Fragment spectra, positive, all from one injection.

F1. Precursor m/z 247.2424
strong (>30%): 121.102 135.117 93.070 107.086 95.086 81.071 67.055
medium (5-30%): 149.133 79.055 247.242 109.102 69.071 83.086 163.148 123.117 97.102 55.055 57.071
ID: Small ions: 163.148 C12H19+, 149.133 C11H17+, 135.117 C10H15+, 123.117 C9H15+, 121.102 C9H13+, 109.102 C8H13+, 107.086 C8H11+, 97.102 C7H13+, 95.086 C7H11+, 93.070 C7H9+, 83.086 C6H11+, 81.071 C6H9+, 79.055 C6H7+. tR 7.5 min.

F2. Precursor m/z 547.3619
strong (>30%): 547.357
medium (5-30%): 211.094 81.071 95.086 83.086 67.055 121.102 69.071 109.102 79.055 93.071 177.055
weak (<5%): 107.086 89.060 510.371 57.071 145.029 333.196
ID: Small ions: 121.102 C9H13+, 109.102 C8H13+, 107.086 C8H11+, 95.086 C7H11+, 89.060 C4H9O2+, 83.086 C6H11+, 81.071 C6H9+, 79.055 C6H7+, 69.071 C5H9+, 67.055 C5H7+. tR 7.5 min.

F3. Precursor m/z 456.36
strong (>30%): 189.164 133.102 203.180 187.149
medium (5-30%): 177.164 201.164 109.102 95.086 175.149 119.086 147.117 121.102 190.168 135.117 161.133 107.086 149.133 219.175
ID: Small ions: 161.133 C12H17+, 149.133 C11H17+, 147.117 C11H15+, 135.117 C10H15+, 133.102 C10H13+, 121.102 C9H13+, 119.086 C9H11+, 109.102 C8H13+, 107.086 C8H11+, 95.086 C7H11+. tR 7.5 min.

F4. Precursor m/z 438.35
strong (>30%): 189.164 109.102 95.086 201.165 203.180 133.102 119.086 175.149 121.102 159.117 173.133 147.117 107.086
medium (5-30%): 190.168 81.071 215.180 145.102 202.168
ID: Small ions: 173.133 C13H17+, 159.117 C12H15+, 147.117 C11H15+, 145.102 C11H13+, 133.102 C10H13+, 121.102 C9H13+, 119.086 C9H11+, 109.102 C8H13+, 107.086 C8H11+, 95.086 C7H11+. tR 7.5 min.

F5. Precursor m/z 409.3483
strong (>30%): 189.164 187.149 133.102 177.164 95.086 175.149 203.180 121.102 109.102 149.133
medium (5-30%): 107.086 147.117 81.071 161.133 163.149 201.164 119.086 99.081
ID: Small ions: 163.149 C12H19+, 161.133 C12H17+, 149.133 C11H17+, 147.117 C11H15+, 133.102 C10H13+, 121.102 C9H13+, 119.086 C9H11+, 109.102 C8H13+, 107.086 C8H11+, 99.081 C6H11O+, 95.086 C7H11+, 81.071 C6H9+. tR 7.5 min.

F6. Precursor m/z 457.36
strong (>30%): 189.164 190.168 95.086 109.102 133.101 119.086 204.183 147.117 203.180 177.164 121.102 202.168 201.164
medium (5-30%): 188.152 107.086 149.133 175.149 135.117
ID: Small ions: 149.133 C11H17+, 147.117 C11H15+, 135.117 C10H15+, 133.101 C10H13+, 121.102 C9H13+, 119.086 C9H11+, 109.102 C8H13+, 107.086 C8H11+, 95.086 C7H11+. tR 7.5 min.

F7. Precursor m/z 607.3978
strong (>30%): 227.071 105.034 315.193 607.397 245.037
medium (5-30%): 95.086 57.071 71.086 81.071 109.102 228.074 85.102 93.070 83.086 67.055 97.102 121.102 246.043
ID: Small ions: 121.102 C9H13+, 109.102 C8H13+, 97.102 C7H13+, 95.086 C7H11+, 93.070 C7H9+, 85.102 C6H13+, 81.071 C6H9+, 71.086 C5H11+. tR 7.5 min.

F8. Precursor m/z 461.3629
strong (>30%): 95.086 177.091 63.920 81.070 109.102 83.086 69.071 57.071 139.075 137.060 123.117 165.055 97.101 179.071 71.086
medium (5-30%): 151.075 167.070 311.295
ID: Small ions: 137.060 C8H9O2+, 123.117 C9H15+, 109.102 C8H13+, 97.101 C7H13+, 95.086 C7H11+, 83.086 C6H11+, 81.070 C6H9+, 71.086 C5H11+, 69.071 C5H9+. tR 7.6 min.

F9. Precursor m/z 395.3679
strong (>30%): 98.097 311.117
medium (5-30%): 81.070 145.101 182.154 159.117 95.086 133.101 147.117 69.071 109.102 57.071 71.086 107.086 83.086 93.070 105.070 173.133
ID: Small ions: 173.133 C13H17+, 159.117 C12H15+, 147.117 C11H15+, 145.101 C11H13+, 133.101 C10H13+, 109.102 C8H13+, 107.086 C8H11+, 105.070 C8H9+, 98.097 C6H12N+, 95.086 C7H11+, 93.070 C7H9+, 83.086 C6H11+, 81.070 C6H9+, 71.086 C5H11+, 69.071 C5H9+. tR 7.6 min.

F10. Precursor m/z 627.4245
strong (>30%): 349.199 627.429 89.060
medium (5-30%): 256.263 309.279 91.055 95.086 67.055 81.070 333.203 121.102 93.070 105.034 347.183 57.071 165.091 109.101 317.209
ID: Small ions: 121.102 C9H13+, 109.101 C8H13+, 95.086 C7H11+, 93.070 C7H9+, 91.055 C7H7+, 89.060 C4H9O2+, 81.070 C6H9+, 67.055 C5H7+. tR 7.6 min.

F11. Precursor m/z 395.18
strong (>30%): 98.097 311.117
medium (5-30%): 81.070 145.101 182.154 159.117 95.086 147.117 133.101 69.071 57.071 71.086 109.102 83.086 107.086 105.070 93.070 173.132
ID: Small ions: 173.132 C13H17+, 159.117 C12H15+, 147.117 C11H15+, 145.101 C11H13+, 133.101 C10H13+, 109.102 C8H13+, 107.086 C8H11+, 105.070 C8H9+, 98.097 C6H12N+, 95.086 C7H11+, 93.070 C7H9+, 83.086 C6H11+, 81.070 C6H9+, 71.086 C5H11+, 69.071 C5H9+. tR 7.6 min.

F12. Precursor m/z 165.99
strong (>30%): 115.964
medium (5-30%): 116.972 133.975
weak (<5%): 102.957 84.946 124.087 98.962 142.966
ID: Reads as inorganic or metal-containing ion. tR 7.6 min.

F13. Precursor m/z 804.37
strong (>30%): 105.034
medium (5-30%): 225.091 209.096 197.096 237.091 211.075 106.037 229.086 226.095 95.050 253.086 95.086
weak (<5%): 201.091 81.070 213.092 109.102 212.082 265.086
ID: Small ions: 95.086 C7H11+, 95.050 C6H7O+. tR 7.6 min.

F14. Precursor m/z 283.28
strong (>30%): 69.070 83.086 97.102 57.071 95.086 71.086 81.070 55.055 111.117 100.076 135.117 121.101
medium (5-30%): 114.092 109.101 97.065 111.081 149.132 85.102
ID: Small ions: 83.086 C6H11+, 81.070 C6H9+, 71.086 C5H11+, 69.070 C5H9+, 57.071 C4H9+, 55.055 C4H7+. tR 7.6 min.

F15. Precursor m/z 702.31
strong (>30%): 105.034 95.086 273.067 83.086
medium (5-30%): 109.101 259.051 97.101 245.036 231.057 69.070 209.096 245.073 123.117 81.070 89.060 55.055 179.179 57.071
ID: Small ions: 123.117 C9H15+, 109.101 C8H13+, 97.101 C7H13+, 95.086 C7H11+, 89.060 C4H9O2+, 83.086 C6H11+, 81.070 C6H9+, 69.070 C5H9+, 57.071 C4H9+, 55.055 C4H7+. tR 7.7 min.

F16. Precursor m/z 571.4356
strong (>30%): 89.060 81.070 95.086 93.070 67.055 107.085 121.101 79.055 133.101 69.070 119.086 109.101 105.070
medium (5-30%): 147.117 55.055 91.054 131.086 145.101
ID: Small ions: 147.117 C11H15+, 145.101 C11H13+, 133.101 C10H13+, 131.086 C10H11+, 121.101 C9H13+, 119.086 C9H11+, 109.101 C8H13+, 107.085 C8H11+, 105.070 C8H9+, 95.086 C7H11+, 93.070 C7H9+, 91.054 C7H7+, 89.060 C4H9O2+, 81.070 C6H9+, 79.055 C6H7+, 69.070 C5H9+, 67.055 C5H7+, 55.055 C4H7+. tR 7.7 min.

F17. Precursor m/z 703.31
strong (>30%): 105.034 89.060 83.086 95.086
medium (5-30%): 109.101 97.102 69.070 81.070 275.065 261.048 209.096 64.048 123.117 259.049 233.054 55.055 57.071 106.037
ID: Small ions: 123.117 C9H15+, 109.101 C8H13+, 97.102 C7H13+, 95.086 C7H11+, 89.060 C4H9O2+, 83.086 C6H11+, 81.070 C6H9+, 69.070 C5H9+, 57.071 C4H9+, 55.055 C4H7+. tR 7.7 min.

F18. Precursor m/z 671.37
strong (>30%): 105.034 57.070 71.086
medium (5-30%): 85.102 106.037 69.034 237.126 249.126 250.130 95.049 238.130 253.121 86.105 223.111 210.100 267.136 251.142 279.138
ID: Ion formula probably C38H53O10+. The selected precursor is its M+2 isotope peak. tR 7.7 min.

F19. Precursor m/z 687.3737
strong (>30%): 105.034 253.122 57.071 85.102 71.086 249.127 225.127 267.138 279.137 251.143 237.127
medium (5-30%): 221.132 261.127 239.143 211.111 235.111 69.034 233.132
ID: Small ions: 85.102 C6H13+, 71.086 C5H11+, 69.034 C4H5O+, 57.071 C4H9+. tR 7.7 min.

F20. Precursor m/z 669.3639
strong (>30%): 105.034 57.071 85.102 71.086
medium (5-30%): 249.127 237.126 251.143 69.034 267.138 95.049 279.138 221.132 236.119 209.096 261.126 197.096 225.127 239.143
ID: Small ions: 95.049 C6H7O+, 85.102 C6H13+, 71.086 C5H11+, 69.034 C4H5O+. tR 7.7 min.

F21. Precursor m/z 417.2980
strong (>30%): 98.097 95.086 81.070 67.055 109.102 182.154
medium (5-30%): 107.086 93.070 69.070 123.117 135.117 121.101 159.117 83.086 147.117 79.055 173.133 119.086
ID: Small ions: 173.133 C13H17+, 159.117 C12H15+, 147.117 C11H15+, 135.117 C10H15+, 123.117 C9H15+, 121.101 C9H13+, 119.086 C9H11+, 109.102 C8H13+, 107.086 C8H11+, 98.097 C6H12N+, 95.086 C7H11+, 93.070 C7H9+, 83.086 C6H11+, 81.070 C6H9+, 79.055 C6H7+, 69.070 C5H9+, 67.055 C5H7+. tR 7.7 min.

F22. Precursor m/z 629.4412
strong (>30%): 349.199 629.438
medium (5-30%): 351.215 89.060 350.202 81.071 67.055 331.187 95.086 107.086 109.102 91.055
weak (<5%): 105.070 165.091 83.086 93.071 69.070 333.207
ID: Small ions: 109.102 C8H13+, 107.086 C8H11+, 95.086 C7H11+, 91.055 C7H7+, 89.060 C4H9O2+, 81.071 C6H9+, 67.055 C5H7+. tR 7.7 min.

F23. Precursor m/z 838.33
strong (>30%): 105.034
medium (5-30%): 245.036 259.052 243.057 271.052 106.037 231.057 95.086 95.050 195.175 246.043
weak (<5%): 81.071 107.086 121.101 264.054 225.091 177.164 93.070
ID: Small ions: 95.086 C7H11+, 95.050 C6H7O+. tR 7.7 min.

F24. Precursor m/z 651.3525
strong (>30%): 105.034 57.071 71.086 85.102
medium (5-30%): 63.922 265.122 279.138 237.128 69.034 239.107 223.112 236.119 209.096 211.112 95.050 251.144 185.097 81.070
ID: Small ions: 95.050 C6H7O+, 85.102 C6H13+, 81.070 C6H9+, 71.086 C5H11+, 69.034 C4H5O+. tR 7.8 min.

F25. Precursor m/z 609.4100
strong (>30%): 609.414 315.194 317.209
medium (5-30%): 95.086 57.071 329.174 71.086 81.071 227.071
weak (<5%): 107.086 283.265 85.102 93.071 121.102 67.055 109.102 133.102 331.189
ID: Small ions: 133.102 C10H13+, 121.102 C9H13+, 109.102 C8H13+, 107.086 C8H11+, 95.086 C7H11+, 93.071 C7H9+, 85.102 C6H13+. tR 7.8 min.

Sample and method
Organism or sample type: Euphorbiaceae
Mass spectrometer: Q-Exactive Plus
Preparation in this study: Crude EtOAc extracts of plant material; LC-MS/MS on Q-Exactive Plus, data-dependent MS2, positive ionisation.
Extract: ethyl acetate
Material: plant crude extract
Setting: New Caledonia
Method: Q-Exactive Plus, ddMS2, positive mode
Study: New Caledonian Euphorbiaceae part2
